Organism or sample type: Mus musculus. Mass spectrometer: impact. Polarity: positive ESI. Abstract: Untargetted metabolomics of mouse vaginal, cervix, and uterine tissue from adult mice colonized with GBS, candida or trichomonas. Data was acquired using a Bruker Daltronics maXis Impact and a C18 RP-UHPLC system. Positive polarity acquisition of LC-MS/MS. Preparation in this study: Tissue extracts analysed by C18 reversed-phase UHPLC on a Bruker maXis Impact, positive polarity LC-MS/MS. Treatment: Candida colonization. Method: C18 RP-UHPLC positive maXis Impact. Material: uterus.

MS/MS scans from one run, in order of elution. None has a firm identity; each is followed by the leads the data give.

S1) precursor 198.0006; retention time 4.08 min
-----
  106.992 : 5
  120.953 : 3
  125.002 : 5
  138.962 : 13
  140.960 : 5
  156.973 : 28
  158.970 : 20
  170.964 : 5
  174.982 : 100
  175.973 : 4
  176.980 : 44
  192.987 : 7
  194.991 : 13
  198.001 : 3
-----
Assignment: Likely inorganic or metal-containing ion. Estimated probability 0.80.

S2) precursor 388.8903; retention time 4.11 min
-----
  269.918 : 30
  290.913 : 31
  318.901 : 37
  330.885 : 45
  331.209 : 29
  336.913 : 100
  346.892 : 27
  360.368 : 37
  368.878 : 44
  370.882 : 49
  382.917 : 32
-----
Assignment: Likely inorganic or metal-containing ion. This scan alone may not settle the call. Estimated probability 0.72.

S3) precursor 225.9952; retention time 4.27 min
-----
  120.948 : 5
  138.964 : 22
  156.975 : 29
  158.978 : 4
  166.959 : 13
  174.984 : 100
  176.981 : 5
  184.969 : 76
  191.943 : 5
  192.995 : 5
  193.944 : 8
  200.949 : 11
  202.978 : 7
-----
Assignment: Likely inorganic or metal-containing ion. Estimated probability 0.80.

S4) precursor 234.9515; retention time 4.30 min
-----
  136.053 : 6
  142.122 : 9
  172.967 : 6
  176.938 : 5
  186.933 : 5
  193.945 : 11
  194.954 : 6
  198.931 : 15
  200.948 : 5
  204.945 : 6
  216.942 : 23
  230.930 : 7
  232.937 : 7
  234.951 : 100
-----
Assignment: Likely inorganic or metal-containing ion. Estimated probability 0.80.

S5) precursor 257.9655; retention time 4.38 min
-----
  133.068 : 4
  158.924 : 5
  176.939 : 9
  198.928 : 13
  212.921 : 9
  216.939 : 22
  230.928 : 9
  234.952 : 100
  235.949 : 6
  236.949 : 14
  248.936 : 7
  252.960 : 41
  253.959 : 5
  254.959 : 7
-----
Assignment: Likely inorganic or metal-containing ion. Estimated probability 0.80.

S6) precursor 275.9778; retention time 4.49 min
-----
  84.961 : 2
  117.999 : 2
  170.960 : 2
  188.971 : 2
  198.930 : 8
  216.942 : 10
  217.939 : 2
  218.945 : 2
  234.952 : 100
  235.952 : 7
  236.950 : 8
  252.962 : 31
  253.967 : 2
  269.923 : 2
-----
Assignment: Likely inorganic or metal-containing ion. Estimated probability 0.80.

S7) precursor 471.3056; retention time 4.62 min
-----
  81.069 : 3
  84.082 : 5 (C5H10N+)
  102.091 : 100 (C5H12NO+)
  103.094 : 7
  123.116 : 29 (C9H15+)
  124.121 : 4
  128.106 : 9 (C7H14NO+)
  155.071 : 3
  184.169 : 7 (C11H22NO+)
  302.193 : 2
  412.869 : 2
  424.300 : 5
  428.839 : 2
  471.307 : 54 (precursor)
-----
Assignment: Likely formula C24H42N2O7 ([M+H]+, ion C24H43N2O7+). Estimated probability 0.79.

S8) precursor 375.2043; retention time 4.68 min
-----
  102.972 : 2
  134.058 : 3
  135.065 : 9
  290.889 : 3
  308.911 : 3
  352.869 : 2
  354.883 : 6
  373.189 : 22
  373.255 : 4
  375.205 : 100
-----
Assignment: Best ion formula, uncertain: C24H27N2O2+. This scan alone may not settle the call.

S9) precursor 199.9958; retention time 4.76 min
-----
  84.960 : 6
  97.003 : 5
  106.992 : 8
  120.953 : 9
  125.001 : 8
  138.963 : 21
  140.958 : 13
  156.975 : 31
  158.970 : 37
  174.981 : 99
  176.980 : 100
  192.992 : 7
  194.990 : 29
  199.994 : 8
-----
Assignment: Likely inorganic or metal-containing ion. Estimated probability 0.80.

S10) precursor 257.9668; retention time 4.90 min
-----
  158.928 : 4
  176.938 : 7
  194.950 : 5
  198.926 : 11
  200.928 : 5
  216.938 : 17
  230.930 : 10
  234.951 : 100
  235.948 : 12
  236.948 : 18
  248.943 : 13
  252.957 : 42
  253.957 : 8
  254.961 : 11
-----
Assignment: Likely inorganic or metal-containing ion. Estimated probability 0.80.

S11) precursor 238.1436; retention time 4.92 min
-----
  107.074 : 3
  109.065 : 11 (C7H9O+)
  121.089 : 4
  136.112 : 33 (C9H14N+)
  137.098 : 4
  148.074 : 19 (C9H10NO+ (C4H10O2 lost))
  150.125 : 10
  155.082 : 3
  160.031 : 3
  178.037 : 3
  178.122 : 100 (C11H16NO+ (C2H4O2 lost))
  179.126 : 10
  235.952 : 6
  238.142 : 14 (precursor)
-----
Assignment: Likely formula C13H19NO3 ([M+H]+, ion C13H20NO3+). Estimated probability 0.84.

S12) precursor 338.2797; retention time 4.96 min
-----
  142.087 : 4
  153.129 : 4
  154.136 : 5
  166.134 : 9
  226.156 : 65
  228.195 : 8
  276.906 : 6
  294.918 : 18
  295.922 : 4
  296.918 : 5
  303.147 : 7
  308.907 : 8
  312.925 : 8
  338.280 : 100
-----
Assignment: Candidate ion formulas, none certain: C19H36N3O2+ 0.10. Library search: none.

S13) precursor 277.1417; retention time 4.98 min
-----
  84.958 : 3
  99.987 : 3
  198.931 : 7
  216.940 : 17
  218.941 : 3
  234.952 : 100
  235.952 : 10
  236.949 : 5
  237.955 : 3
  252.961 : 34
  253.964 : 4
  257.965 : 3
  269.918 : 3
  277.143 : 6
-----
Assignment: Likely inorganic or metal-containing ion. Estimated probability 0.80.

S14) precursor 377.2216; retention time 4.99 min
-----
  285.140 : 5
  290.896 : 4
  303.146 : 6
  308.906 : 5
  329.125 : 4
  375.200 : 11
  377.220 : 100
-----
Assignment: Best ion formula, uncertain: C22H30N2NaO2+. This scan alone may not settle the call.

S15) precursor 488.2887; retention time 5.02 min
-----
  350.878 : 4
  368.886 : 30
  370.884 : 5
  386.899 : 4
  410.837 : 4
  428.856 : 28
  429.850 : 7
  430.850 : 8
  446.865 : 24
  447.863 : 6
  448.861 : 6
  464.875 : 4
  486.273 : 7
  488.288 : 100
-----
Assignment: Best ion formula, uncertain: C28H39N3NaO3+. This scan alone may not settle the call.

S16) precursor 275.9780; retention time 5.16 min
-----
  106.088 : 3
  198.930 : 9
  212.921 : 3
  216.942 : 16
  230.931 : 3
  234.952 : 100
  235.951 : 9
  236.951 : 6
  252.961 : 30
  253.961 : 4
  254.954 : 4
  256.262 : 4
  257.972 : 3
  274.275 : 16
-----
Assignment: Likely inorganic or metal-containing ion. Estimated probability 0.80.

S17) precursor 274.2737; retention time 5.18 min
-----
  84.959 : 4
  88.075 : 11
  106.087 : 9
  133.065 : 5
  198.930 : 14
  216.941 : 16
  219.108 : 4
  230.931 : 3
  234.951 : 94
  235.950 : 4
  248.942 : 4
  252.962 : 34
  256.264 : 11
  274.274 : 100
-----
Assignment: Ion formula C16H36NO2+; adduct and structure open. Some main peaks are unassigned, so the spectrum may be mixed.

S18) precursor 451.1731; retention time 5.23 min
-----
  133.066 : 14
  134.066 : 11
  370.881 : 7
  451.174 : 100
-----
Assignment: Ion formula C24H28NaO7+; adduct and structure open. This ion alone may not settle the call.

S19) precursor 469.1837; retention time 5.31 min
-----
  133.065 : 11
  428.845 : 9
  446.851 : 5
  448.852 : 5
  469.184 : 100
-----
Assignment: Best ion formula, uncertain: C24H30NaO8+.

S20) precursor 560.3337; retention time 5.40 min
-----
  104.106 : 24 (C5H14NO+)
  125.000 : 4
  184.072 : 100 (C5H15NO4P+)
  185.077 : 6
  258.110 : 3
  542.321 : 28 (C28H49NO7P+ (H2O lost))
  543.328 : 12 (C28H50NO7P+•)
-----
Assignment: Likely formula C28H50NO8P ([M+H]+, ion C28H51NO8P+). Class: Glycerophospholipids. Estimated probability 0.99.

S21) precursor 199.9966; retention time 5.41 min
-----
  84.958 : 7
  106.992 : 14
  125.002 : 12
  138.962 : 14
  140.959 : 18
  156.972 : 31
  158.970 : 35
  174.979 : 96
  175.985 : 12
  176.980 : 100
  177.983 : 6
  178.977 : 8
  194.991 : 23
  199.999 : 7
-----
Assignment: Likely inorganic or metal-containing ion. Estimated probability 0.80.

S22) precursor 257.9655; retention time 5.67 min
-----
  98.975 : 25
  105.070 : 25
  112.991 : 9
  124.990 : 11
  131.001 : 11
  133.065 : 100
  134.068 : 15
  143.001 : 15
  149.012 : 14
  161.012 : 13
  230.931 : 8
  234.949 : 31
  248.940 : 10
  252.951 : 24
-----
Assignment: Likely inorganic or metal-containing ion. This scan alone may not settle the call. Estimated probability 0.69.

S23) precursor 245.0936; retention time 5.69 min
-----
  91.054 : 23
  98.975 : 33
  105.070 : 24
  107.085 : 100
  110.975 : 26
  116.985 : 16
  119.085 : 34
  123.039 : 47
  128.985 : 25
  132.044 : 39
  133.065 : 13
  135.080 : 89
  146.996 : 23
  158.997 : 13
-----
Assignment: Formula: undetermined. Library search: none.

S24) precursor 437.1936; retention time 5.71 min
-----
  119.085 : 15 (C9H11+)
  120.088 : 2
  135.080 : 2 (C9H11O+)
  143.001 : 2
  153.031 : 3 (C9H6NaO+)
  161.012 : 2
  166.039 : 4 (C10H7NaO+•)
  169.051 : 2
  175.044 : 3
  185.013 : 2
  203.022 : 3
  233.075 : 3
  303.120 : 2
  437.194 : 100 (precursor)
-----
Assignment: Tentatively Dimethyldibenzylidene sorbitol, Cc1ccc(C2OC3COC(c4ccc(C)c(C)c4)OC3C(C(O)CO)O2)cc1C or a related isomer (C24H30O6, [M+Na]+). Estimated probability 0.55.
Candidates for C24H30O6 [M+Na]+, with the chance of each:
Dimethyldibenzylidene sorbitol, Cc1ccc(C2OC3COC(c4ccc(C)c(C)c4)OC3C(C(O)CO)O2)cc1C (0.19)
Cc1ccc(C2OCC(C3OC(c4ccc(C)c(C)c4)OC3C(O)CO)O2)cc1C (0.06)
Cc1ccc(C2OC3COC(c4ccc(C)cc4C)OC3C(C(O)CO)O2)c(C)c1 (0.05)
Cc1cc(C)cc(C2OC3COC(c4cc(C)cc(C)c4)OC3C(C(O)CO)O2)c1 (0.05)
CCc1ccc(C2OC3COC(c4ccc(CC)cc4)OC3C(C(O)CO)O2)cc1 (0.05)
none of these (0.60)

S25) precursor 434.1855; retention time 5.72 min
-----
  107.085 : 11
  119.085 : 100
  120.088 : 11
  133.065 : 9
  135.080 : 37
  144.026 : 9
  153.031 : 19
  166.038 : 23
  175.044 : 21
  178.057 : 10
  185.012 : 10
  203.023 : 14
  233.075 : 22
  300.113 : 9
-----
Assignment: Formula: undetermined. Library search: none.

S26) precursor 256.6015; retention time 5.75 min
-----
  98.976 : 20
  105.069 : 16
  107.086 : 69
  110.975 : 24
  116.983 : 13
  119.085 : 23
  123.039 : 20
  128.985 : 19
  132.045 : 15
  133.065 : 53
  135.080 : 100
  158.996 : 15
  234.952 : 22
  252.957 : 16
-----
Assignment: Formula: undetermined. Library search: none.

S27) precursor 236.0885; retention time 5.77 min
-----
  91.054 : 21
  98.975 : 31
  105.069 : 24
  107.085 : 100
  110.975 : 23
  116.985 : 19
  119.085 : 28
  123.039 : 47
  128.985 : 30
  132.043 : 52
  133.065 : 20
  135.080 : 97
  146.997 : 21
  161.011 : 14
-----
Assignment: Formula: undetermined. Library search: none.

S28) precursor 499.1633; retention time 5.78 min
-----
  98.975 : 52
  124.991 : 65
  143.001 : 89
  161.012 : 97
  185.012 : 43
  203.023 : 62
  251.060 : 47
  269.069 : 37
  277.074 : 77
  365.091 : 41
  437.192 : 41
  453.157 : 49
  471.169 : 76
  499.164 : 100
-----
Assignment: Likely metal adduct ion. Estimated probability 0.78.

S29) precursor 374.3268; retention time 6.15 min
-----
  58.963 : 1
  85.029 : 21 (C4H5O2+)
  144.101 : 3
  247.932 : 2
  255.232 : 100 (C16H31O2+)
  256.235 : 15
  297.994 : 2
  308.910 : 1
  313.236 : 3
  333.140 : 2
  333.168 : 1
  351.149 : 3
  372.313 : 10
  374.325 : 7 (precursor)
-----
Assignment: Tentatively bis(2-hydroxyethyl)-methyl-(2-tetradecanoyloxyethyl)azanium, CCCCCCCCCCCCCC(=O)OCC[N+](C)(CCO)CCO or a related isomer (C21H44NO4, [M]+). This scan alone may not settle the call. Estimated probability 0.54.
Candidates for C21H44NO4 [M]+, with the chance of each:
bis(2-hydroxyethyl)-methyl-(2-tetradecanoyloxyethyl)azanium, CCCCCCCCCCCCCC(=O)OCC[N+](C)(CCO)CCO (0.54)
none of these (0.46)
